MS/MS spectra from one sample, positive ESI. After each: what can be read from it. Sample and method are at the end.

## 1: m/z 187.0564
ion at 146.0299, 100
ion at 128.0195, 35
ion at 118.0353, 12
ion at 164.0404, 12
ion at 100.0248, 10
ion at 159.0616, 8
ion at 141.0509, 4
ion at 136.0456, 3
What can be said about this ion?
Likely magnesium adduct ion: MgC5H11N2O4+. (p = 0.79). Eluted at 222 s.

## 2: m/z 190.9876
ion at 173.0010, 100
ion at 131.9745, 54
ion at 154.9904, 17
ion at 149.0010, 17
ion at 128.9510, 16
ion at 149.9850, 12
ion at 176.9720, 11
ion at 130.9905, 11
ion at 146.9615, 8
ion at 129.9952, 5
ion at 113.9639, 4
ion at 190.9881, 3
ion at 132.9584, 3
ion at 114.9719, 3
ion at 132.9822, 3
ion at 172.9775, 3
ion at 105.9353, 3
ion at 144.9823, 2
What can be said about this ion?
Reads as inorganic or metal-containing ion. (p = 0.80). Eluted at 222 s.

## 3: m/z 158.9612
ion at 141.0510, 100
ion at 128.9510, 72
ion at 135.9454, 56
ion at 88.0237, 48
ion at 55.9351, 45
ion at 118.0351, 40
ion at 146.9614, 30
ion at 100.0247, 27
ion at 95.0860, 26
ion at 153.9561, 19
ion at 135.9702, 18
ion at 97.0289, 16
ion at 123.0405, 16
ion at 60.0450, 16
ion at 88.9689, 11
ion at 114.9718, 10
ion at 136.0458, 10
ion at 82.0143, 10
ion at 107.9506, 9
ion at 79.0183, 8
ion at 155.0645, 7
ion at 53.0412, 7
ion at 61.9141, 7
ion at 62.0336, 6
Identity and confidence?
Reads as inorganic or metal-containing ion. (p = 0.80). Eluted at 223 s.

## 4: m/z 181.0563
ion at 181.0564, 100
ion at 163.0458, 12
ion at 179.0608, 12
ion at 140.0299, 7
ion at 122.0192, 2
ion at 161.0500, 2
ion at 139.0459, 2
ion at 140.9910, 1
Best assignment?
Losses from the precursor: H2O to 163.0458, HF to 161.0500, C2H2O to 139.0459. No formula scored well. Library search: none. Eluted at 223 s.

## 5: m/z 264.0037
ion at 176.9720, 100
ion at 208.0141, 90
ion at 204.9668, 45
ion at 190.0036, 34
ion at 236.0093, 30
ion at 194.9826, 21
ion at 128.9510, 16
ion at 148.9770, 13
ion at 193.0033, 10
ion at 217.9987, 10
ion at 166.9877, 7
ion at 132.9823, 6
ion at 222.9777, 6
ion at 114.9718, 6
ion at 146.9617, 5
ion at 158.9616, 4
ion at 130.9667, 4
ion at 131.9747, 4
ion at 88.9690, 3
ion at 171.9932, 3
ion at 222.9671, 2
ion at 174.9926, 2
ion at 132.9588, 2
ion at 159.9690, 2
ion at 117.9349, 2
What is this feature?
Reads as inorganic or metal-containing ion. (p = 0.80). Eluted at 223 s.

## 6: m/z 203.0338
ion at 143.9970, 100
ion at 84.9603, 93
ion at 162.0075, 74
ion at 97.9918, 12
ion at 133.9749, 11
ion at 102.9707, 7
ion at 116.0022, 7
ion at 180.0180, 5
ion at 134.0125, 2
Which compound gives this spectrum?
Likely calcium adduct ion: CaC5H11N2O4+. (p = 0.66). Eluted at 224 s.

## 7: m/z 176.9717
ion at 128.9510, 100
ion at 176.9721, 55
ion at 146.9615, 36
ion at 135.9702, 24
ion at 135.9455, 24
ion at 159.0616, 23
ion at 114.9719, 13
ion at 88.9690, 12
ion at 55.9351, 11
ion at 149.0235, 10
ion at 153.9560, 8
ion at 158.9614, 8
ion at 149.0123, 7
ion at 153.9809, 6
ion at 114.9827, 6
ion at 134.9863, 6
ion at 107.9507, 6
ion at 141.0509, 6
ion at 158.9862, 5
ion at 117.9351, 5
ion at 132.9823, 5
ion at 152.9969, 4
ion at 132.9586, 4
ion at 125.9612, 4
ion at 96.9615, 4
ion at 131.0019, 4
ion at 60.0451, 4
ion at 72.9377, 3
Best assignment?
Reads as inorganic or metal-containing ion. (p = 0.80). Eluted at 224 s.

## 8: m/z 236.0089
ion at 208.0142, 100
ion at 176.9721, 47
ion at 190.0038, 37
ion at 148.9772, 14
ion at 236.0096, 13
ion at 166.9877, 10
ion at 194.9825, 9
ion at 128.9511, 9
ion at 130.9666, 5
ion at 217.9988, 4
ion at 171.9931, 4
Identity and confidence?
Reads as inorganic or metal-containing ion. (p = 0.80). Eluted at 224 s.

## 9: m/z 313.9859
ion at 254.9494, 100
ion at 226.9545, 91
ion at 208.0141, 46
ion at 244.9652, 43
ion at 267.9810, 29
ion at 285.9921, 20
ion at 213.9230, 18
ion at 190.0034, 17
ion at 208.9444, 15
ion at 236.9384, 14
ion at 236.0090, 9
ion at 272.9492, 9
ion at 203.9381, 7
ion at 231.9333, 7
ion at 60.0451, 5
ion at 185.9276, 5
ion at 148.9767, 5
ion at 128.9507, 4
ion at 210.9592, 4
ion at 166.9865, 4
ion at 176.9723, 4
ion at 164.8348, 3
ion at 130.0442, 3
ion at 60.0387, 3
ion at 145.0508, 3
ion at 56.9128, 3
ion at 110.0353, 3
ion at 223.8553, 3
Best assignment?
Reads as inorganic or metal-containing ion. (p = 0.80). Eluted at 224 s.

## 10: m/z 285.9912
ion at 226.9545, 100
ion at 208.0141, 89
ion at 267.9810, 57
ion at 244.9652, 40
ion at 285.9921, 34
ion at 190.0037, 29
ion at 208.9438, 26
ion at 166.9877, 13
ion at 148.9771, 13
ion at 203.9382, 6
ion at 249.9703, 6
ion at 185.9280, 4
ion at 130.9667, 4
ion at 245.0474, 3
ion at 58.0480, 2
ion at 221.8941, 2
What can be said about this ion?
Reads as inorganic or metal-containing ion. (p = 0.80). Eluted at 225 s.

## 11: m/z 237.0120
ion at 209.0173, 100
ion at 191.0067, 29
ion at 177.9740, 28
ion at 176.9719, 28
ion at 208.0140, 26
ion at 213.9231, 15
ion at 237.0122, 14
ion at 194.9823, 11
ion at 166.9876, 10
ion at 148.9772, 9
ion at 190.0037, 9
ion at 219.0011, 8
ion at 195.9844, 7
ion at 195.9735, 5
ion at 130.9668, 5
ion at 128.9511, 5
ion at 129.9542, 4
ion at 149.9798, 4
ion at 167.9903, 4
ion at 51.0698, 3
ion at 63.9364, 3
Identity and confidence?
Losses from the precursor: CO to 209.0173, CH2O2 to 191.0067. No formula scored well. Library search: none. Eluted at 225 s.

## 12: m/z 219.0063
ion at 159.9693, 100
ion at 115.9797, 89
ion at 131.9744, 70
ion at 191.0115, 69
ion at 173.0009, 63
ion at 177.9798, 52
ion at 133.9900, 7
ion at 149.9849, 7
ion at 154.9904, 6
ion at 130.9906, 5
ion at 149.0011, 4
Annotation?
Reads as inorganic or metal-containing ion. (p = 0.80). Eluted at 225 s.

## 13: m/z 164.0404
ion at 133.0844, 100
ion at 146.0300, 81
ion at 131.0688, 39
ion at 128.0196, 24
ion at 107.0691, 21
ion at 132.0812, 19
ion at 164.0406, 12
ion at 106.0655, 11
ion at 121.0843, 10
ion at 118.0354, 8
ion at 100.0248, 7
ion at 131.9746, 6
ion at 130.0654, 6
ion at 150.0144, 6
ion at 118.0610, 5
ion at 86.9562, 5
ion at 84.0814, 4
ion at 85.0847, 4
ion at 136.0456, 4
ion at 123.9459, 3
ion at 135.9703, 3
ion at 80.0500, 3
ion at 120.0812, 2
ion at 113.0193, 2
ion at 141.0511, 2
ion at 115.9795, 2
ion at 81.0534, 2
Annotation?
Losses from the precursor: H2O to 146.0300, 2 H2O to 128.0196. No formula scored well. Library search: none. Eluted at 225 s.

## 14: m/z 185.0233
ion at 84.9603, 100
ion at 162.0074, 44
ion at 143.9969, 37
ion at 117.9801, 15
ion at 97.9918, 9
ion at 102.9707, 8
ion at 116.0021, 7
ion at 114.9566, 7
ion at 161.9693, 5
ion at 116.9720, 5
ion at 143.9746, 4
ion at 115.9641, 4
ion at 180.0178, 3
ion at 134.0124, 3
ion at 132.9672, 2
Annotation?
Likely calcium adduct ion: CaC5H9N2O3+. (p = 0.93). Eluted at 225 s.

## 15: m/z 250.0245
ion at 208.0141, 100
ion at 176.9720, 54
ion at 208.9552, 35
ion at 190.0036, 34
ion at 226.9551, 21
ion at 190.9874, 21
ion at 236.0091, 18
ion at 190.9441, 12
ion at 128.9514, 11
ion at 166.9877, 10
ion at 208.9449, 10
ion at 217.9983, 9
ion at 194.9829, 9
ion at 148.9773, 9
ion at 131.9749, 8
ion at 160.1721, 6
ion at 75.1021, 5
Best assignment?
Reads as inorganic or metal-containing ion. (p = 0.80). Eluted at 226 s.

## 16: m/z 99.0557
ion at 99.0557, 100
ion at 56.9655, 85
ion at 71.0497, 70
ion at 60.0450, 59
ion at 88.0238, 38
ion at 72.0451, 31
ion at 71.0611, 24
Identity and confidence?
Best ion formula, uncertain: C4H7N2O+. Eluted at 227 s.

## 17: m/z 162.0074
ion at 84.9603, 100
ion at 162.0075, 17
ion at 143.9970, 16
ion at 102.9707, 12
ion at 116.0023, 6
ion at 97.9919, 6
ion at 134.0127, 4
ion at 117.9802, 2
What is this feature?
Reads as inorganic or metal-containing ion. (p = 0.80). Eluted at 227 s.

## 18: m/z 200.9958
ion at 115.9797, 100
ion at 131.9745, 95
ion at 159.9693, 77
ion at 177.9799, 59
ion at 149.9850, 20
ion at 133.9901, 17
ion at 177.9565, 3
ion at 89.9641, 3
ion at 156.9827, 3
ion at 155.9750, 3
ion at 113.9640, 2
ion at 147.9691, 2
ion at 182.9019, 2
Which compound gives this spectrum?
Reads as inorganic or metal-containing ion. (p = 0.80). Eluted at 228 s.

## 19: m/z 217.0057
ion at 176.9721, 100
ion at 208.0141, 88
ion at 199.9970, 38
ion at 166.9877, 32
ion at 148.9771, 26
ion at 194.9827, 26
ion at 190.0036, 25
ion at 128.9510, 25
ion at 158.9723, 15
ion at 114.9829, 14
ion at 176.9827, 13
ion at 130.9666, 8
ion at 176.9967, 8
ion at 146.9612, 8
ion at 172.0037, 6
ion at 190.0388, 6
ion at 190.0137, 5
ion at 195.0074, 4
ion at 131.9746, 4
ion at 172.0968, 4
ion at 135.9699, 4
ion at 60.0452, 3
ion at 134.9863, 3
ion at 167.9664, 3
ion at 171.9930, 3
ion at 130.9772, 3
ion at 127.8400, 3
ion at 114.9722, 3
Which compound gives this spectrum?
Reads as inorganic or metal-containing ion. (p = 0.80). Eluted at 228 s.

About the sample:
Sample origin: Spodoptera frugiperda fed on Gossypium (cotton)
MS platform: Q Exactive
Preparation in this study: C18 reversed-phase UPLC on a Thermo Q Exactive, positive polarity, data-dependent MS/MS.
Material: larval faeces
Method: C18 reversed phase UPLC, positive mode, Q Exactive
Project: Massive Cotton pos gutcontent faeces
